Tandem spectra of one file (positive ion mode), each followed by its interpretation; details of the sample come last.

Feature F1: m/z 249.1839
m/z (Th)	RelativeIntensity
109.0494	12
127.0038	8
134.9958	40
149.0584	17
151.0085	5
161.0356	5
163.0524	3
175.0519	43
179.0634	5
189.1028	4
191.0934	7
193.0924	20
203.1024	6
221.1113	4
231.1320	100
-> Ion formula C16H25O2+; adduct and structure open. This scan alone may not settle the call. Much of the strong signal is not assigned to this ion. RT 530 s.

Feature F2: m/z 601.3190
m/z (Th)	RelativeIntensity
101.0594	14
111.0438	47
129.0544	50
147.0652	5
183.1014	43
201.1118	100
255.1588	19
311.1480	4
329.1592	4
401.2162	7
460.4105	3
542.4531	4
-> [M+H]+ of C30H48O12, probably (AA-BD)3 cyclic, O=C1CCCCC(=O)OCCCCOC(=O)CCCCC(=O)OCCCCOC(=O)CCCCC(=O)OCCCCO1. Class: Carboxylic acids and derivatives. (p = 0.81). RT 537 s.
Chance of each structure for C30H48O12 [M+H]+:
  (AA-BD)3 cyclic, O=C1CCCCC(=O)OCCCCOC(=O)CCCCC(=O)OCCCCOC(=O)CCCCC(=O)OCCCCO1 81%
  something else 19%
Peak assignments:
  101.0594 C5H9O2+
  111.0438 C6H7O2+
  129.0544 C6H9O3+
  147.0652 C6H11O4+
  183.1014 C10H15O3+
  201.1118 C10H17O4+
  255.1588 C14H23O4+
  329.1592 C16H25O7+
  401.2162 C20H33O8+

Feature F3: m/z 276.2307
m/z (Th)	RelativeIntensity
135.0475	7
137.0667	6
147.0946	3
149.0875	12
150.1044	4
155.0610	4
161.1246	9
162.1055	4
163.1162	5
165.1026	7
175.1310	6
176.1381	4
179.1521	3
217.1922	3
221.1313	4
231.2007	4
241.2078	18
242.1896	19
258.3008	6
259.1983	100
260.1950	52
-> Ion formula C18H30NO+; adduct and structure open. This scan alone may not settle the call. Much of the strong signal is not assigned to this ion. RT 540 s.

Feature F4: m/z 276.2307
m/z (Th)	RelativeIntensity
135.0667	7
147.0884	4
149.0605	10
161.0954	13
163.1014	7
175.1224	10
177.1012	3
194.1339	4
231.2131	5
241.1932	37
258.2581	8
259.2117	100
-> Best ion formula, uncertain: C18H30NO+. Much of the strong signal is not assigned to this ion. RT 552 s.

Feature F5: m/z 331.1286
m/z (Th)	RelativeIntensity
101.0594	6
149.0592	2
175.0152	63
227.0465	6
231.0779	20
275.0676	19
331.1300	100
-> Best ion formula, uncertain: C15H24O6P+. (p = 0.50). RT 565 s.
Chance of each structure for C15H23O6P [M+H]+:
  CCCCOP(=O)(OCC1(CO)COC1)Oc1ccccc1 (in silico) 15%
  something else 85%
Peak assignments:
  101.0594 C5H9O2+
  175.0152 C6H8O4P+
  227.0465 C10H12O4P+
  231.0779 C10H16O4P+
  275.0676 C11H16O6P+ (C4H8 lost)
  331.1300 C15H24O6P+ precursor

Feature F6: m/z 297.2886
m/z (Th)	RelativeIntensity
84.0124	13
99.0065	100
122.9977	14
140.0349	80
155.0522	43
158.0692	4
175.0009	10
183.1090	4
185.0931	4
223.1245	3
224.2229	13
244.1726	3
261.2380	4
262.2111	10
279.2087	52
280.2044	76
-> Ion formula C18H37N2O+; adduct and structure open. This scan alone may not settle the call. Much of the strong signal is not assigned to this ion. RT 568 s.

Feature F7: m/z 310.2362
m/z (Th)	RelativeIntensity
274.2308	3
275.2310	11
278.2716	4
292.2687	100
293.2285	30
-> Ion formula C18H32NO3+; adduct and structure open. This scan alone may not settle the call. Much of the strong signal is not assigned to this ion. RT 569 s.

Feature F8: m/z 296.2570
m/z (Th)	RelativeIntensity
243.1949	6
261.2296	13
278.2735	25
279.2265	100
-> Best ion formula, uncertain: C18H34NO2+. RT 575 s.

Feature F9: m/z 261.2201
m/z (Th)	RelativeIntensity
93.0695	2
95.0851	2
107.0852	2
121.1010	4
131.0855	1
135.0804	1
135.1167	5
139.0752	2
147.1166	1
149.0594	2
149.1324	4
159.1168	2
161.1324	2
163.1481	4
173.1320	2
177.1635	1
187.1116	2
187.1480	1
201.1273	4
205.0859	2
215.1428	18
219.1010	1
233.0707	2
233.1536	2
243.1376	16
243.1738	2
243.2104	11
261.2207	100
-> Ion formula C18H29O+; adduct and structure open. RT 599 s.

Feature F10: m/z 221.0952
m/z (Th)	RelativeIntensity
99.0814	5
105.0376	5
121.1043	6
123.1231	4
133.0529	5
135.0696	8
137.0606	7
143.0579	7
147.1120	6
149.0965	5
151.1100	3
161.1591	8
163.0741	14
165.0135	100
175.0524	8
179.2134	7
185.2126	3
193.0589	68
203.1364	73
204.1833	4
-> Ion formula C16H13O+; adduct and structure open. This scan alone may not settle the call. Much of the strong signal is not assigned to this ion. RT 611 s.

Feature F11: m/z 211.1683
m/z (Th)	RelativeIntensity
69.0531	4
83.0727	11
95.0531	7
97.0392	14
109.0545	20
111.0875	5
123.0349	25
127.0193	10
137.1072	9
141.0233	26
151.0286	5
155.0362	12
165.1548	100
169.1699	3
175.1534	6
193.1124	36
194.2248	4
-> Best ion formula, uncertain: C13H23O2+. This scan alone may not settle the call. Much of the strong signal is not assigned to this ion. RT 630 s.

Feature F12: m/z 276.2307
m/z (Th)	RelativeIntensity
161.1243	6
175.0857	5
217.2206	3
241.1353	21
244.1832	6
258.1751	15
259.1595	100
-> Ion formula C18H30NO+; adduct and structure open. This scan alone may not settle the call. Much of the strong signal is not assigned to this ion. RT 631 s.

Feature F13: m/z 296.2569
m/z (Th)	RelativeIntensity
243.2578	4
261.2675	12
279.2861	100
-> Best ion formula, uncertain: C18H34NO2+. Another ion of the same compound would help confirm this. Much of the strong signal is not assigned to this ion. RT 636 s.

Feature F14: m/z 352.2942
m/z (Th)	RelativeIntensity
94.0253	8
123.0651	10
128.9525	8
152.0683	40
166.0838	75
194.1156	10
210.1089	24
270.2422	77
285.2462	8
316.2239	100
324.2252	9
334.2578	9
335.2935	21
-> Best ion formula, uncertain: C20H38N3O2+. This scan alone may not settle the call. RT 642 s.

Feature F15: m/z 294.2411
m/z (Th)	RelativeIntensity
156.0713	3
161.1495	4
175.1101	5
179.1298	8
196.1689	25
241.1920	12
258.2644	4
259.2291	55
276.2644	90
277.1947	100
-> Ion formula C18H32NO2+; adduct and structure open. This scan alone may not settle the call. Much of the strong signal is not assigned to this ion. RT 645 s.

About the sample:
Species: Homo sapiens
Mass spectrometer: LTQ Orbitrap Velos
Time: 18 hours
Material: Calu-3 2B4 cells
Treatment: MERS-CoV delta35 mutant infection
Method: lipidomics, positive mode
Project: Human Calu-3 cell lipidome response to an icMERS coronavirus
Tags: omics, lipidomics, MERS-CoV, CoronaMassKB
